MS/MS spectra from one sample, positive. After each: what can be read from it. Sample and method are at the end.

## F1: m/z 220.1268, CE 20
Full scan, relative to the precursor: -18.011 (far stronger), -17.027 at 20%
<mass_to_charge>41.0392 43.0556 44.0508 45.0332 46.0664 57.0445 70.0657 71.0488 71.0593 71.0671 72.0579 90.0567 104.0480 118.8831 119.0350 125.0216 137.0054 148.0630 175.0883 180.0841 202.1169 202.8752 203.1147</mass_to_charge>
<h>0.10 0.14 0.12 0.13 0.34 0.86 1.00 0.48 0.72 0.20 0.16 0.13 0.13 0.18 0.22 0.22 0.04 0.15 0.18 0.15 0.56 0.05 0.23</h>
Mass differences fit H2O to 202.1169. It comes off at 3.0 min.

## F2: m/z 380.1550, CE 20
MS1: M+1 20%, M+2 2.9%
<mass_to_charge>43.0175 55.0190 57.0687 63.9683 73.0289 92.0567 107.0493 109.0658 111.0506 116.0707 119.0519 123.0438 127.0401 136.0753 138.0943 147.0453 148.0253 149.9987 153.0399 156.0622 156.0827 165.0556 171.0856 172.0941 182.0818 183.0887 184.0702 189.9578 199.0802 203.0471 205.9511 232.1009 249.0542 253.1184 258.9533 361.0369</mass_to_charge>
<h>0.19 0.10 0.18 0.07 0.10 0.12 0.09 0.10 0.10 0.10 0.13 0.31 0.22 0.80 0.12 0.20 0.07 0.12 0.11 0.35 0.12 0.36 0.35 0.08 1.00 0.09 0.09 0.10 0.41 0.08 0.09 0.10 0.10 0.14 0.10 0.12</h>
By mass alone: 136.0753 C8H10NO+, 123.0438 C7H7O2+, 116.0707 C5H10NO2+, 107.0493 C7H7O+, 43.0175 C2H3O+. Possible markers: 136.0753 (tyrosine immonium). It comes off at 3.0 min.

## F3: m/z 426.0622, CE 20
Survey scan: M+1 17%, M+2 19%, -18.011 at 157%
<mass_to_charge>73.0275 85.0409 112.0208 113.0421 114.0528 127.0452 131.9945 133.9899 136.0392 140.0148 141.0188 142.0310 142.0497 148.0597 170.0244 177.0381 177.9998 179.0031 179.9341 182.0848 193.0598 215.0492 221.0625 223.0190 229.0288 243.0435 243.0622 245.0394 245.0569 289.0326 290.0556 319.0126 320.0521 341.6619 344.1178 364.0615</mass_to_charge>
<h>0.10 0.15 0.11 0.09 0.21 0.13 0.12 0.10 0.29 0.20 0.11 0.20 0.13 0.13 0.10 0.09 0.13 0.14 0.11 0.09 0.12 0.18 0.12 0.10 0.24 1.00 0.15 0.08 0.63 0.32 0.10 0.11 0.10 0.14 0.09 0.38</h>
By mass alone: 142.0497 C6H8NO3+, 73.0275 C3H5O2+. It comes off at 3.0 min.

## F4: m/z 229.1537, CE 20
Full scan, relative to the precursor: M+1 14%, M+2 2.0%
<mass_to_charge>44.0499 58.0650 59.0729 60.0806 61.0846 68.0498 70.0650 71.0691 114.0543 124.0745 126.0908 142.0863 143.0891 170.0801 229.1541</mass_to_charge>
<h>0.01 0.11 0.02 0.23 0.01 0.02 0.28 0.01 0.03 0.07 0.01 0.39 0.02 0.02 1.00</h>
Likely Tmap, CC(C(=O)N1CCCC1C(=O)[O-])[N+](C)(C)C (C11H21N2O3, [M]+). Likely class: Carboxylic acids and derivatives. It comes off at 3.0 min.
Candidates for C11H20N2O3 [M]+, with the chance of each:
- Tmap, CC(C(=O)N1CCCC1C(=O)[O-])[N+](C)(C)C (0.70)
- other (0.30)
Assigned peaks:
- 58.0650 C3H8N+ loss of C8H13NO3
- 60.0806 C3H10N+ protonated trimethylamine
- 68.0498 C4H6N+ loss of C7H15NO3
- 70.0650 C4H8N+ pyrrolinium (proline/pyrrolidine immonium)
- 114.0543 C5H8NO2+ loss of C6H13NO
- 124.0745 C7H10NO+ loss of C4H11NO2
- 142.0863 C7H12NO2+ loss of C4H9NO
- 170.0801 C8H12NO3+ loss of C3H9N
- 229.1541 C11H21N2O3+ (precursor)

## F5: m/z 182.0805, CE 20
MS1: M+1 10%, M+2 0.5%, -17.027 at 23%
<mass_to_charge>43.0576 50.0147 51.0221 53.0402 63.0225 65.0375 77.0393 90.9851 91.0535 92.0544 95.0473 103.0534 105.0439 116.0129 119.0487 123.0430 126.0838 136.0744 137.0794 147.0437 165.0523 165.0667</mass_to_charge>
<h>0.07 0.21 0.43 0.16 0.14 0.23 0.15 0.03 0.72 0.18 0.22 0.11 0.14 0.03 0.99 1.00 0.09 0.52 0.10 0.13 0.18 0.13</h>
Likely Tyrosine, NC(Cc1ccc(O)cc1)C(=O)O (C9H11NO3, [M+H]+). Likely class: Carboxylic acids and derivatives. It comes off at 3.0 min.
Candidates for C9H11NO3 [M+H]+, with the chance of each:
- Tyrosine, NC(Cc1ccc(O)cc1)C(=O)O (0.87)
- other (0.13)
Assigned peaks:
- 50.0147 C4H2+•
- 51.0221 C4H3+ loss of C5H9NO3
- 63.0225 C5H3+ loss of C4H9NO3
- 65.0375 C5H5+ loss of C4H7NO3
- 91.0535 C7H7+ benzyl/tropylium
- 103.0534 C8H7+ loss of CH5NO3
- 119.0487 C8H7O+ loss of CH5NO2
- 123.0430 C7H7O2+ loss of C2H5NO
- 136.0744 C8H10NO+ tyrosine immonium
- 147.0437 C9H7O2+ loss of H2O + NH3

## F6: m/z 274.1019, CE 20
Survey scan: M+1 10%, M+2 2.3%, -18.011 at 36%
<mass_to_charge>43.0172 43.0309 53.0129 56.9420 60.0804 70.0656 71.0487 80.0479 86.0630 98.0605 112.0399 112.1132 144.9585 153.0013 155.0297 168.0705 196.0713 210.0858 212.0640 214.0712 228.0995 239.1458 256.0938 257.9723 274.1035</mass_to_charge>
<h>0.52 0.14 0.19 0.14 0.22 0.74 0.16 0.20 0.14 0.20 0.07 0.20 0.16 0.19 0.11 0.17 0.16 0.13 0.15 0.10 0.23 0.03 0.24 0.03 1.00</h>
Mass differences fit CH2O2 + H2O to 210.0858. By mass alone: 71.0487 C4H7O+, 60.0804 C3H10N+, 53.0129 C2HN2+, 43.0172 C2H3O+. It comes off at 3.0 min.

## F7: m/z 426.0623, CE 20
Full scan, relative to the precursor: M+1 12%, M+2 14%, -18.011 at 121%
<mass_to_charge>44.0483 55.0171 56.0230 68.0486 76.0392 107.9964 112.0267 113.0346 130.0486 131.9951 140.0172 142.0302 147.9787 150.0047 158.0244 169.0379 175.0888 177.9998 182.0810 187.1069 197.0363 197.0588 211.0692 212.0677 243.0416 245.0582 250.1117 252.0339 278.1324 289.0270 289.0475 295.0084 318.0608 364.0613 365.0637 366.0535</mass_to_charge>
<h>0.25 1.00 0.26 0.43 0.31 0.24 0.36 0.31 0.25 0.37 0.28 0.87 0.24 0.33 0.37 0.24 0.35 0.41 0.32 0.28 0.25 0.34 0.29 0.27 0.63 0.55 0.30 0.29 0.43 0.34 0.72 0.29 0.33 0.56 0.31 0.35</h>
By mass alone: 113.0346 C4H5N2O2+, 76.0392 C2H6NO2+, 68.0486 C4H6N+, 55.0171 C3H3O+. It comes off at 3.0 min.

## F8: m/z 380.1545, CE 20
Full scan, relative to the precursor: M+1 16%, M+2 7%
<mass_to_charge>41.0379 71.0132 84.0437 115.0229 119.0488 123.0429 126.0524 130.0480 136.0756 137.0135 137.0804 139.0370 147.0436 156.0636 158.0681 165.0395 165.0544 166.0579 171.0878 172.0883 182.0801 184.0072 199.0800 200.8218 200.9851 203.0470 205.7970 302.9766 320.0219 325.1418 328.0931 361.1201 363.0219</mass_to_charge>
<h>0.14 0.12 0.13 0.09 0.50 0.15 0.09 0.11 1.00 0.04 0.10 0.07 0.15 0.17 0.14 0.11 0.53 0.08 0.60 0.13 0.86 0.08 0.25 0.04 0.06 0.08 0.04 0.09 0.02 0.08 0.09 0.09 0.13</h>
By mass alone: 136.0756 C8H10NO+, 84.0437 C4H6NO+, 41.0379 C3H5+. Possible markers: 136.0756 (tyrosine immonium). It comes off at 3.0 min.

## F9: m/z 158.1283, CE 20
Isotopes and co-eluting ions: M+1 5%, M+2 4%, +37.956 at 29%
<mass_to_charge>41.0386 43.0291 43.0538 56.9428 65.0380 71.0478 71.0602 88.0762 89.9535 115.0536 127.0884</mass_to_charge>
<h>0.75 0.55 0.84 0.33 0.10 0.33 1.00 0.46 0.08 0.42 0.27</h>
Composition C7H16N3O+; not identified further. A better scan would help confirm this. It comes off at 3.0 min.
Assigned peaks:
- 41.0386 C3H5+ loss of C4H11N3O
- 43.0538 C3H7+ loss of C4H9N3O
- 65.0380 C5H5+ loss of C2H11N3O
- 71.0602 C3H7N2+ loss of C4H9NO
- 88.0762 C4H10NO+ loss of C3H6N2

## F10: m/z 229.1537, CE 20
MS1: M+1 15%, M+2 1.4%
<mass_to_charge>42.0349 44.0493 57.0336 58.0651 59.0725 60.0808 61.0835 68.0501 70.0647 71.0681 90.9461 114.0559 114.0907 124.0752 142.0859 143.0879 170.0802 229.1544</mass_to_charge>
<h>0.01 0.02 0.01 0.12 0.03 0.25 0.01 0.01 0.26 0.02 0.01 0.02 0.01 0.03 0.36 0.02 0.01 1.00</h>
[M]+ of C11H21N2O3; best candidate, uncertain: Tmap, CC(C(=O)N1CCCC1C(=O)[O-])[N+](C)(C)C. Likely class: Carboxylic acids and derivatives. It comes off at 3.0 min.
Candidates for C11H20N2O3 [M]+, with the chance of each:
- Tmap, CC(C(=O)N1CCCC1C(=O)[O-])[N+](C)(C)C (0.69)
- other (0.31)
Assigned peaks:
- 44.0493 C2H6N+ loss of C9H15NO3
- 58.0651 C3H8N+ loss of C8H13NO3
- 60.0808 C3H10N+ loss of C8H11NO3
- 70.0647 C4H8N+ loss of C7H13NO3
- 124.0752 C7H10NO+ loss of C4H11NO2
- 142.0859 C7H12NO2+ loss of C4H9NO
- 229.1544 C11H21N2O3+ (precursor)

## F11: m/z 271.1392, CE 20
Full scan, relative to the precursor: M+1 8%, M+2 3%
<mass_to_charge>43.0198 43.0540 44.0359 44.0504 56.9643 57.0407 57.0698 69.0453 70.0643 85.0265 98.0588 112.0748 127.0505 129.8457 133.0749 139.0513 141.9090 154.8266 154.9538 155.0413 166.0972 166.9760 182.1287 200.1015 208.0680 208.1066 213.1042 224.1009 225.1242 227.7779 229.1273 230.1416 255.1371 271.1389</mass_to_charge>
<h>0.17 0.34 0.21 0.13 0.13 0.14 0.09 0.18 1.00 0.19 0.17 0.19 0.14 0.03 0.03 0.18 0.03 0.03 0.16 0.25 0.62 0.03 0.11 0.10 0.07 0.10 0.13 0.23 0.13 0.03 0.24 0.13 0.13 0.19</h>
Best ion formula, uncertain: C11H19N4O4+. A better scan would help confirm this. It comes off at 3.0 min.
Assigned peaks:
- 43.0540 C3H7+
- 57.0698 C4H9+
- 69.0453 C3H5N2+
- 70.0643 C4H8N+
- 98.0588 C5H8NO+ loss of C6H11N3O3
- 112.0748 C6H10NO+ loss of C5H9N3O3
- 127.0505 C5H7N2O2+ loss of C6H12N2O2
- 166.0972 C8H12N3O+ loss of C3H7NO3
- 182.1287 C9H16N3O+ loss of C2H3NO3
- 200.1015 C8H14N3O3+ loss of C3H5NO
- 208.1066 C10H14N3O2+ loss of CH5NO2
- 271.1389 C11H19N4O4+ (precursor)

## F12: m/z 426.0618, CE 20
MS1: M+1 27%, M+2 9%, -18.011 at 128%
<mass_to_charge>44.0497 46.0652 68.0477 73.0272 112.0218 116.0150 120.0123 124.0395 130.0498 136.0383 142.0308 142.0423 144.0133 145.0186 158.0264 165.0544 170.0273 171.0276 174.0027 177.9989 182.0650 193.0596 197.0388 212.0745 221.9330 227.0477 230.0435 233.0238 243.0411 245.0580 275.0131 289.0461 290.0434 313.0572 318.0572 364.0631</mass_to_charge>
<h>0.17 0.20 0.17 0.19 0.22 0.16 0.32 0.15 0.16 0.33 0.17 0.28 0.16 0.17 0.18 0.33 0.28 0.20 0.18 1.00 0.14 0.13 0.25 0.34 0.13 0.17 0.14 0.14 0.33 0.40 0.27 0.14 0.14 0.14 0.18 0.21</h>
By mass alone: 130.0498 C5H8NO3+, 46.0652 C2H8N+, 44.0497 C2H6N+. It comes off at 3.0 min.

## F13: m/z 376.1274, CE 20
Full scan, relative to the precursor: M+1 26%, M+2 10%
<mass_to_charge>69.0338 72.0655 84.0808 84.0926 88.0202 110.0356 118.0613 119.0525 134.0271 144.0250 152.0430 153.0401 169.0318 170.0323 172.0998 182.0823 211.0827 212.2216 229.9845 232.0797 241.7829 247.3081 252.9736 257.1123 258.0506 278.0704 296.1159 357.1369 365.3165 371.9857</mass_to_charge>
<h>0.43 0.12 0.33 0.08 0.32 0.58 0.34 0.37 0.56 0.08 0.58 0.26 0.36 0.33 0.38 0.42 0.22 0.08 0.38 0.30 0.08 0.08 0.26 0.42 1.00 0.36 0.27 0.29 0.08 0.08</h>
By mass alone: 84.0808 C5H10N+, 69.0338 C4H5O+. Possible markers: 84.0808 (lysine or pipecolate immonium). It comes off at 3.0 min.

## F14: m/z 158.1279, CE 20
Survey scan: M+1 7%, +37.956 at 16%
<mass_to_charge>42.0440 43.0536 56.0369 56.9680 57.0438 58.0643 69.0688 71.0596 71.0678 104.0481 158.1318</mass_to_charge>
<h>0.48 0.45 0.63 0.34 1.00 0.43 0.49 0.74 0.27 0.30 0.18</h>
Composition C7H16N3O+; not identified further. A better scan would help confirm this. It comes off at 3.0 min.
Assigned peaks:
- 43.0536 C3H7+ loss of C4H9N3O
- 57.0438 C2H5N2+ loss of C5H11NO
- 58.0643 C3H8N+ loss of C4H8N2O
- 69.0688 C5H9+ loss of C2H7N3O
- 71.0596 C3H7N2+ loss of C4H9NO

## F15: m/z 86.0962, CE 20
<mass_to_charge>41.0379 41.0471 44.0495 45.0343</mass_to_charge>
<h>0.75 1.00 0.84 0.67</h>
Best ion formula, uncertain: C5H12N+. Much of the strong signal is not assigned to this ion. It comes off at 3.0 min.

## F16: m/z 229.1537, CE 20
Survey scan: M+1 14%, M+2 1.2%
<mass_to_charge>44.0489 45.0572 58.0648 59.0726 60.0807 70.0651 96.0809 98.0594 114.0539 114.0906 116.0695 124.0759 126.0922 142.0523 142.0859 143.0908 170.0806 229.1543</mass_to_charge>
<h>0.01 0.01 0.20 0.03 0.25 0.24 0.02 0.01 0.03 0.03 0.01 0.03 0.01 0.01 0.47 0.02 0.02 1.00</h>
[M]+ of C11H21N2O3; best candidate, uncertain: Tmap, CC(C(=O)N1CCCC1C(=O)[O-])[N+](C)(C)C. Likely class: Carboxylic acids and derivatives. It comes off at 3.0 min.
Candidates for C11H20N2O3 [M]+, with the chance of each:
- Tmap, CC(C(=O)N1CCCC1C(=O)[O-])[N+](C)(C)C (0.69)
- other (0.31)
Assigned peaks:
- 58.0648 C3H8N+ loss of C8H13NO3
- 60.0807 C3H10N+ loss of C8H11NO3
- 70.0651 C4H8N+ loss of C7H13NO3
- 96.0809 C6H10N+ loss of C5H11NO3
- 114.0539 C5H8NO2+ loss of C6H13NO
- 114.0906 C6H12NO+ loss of C5H9NO2
- 124.0759 C7H10NO+ loss of C4H11NO2
- 142.0859 C7H12NO2+ loss of C4H9NO
- 170.0806 C8H12NO3+ loss of C3H9N
- 229.1543 C11H21N2O3+ (precursor)

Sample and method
Source: Homo sapiens
MS platform: Bruker TIMS tof MS
Extract: FASP residue (concentrate)
Material: urine
Run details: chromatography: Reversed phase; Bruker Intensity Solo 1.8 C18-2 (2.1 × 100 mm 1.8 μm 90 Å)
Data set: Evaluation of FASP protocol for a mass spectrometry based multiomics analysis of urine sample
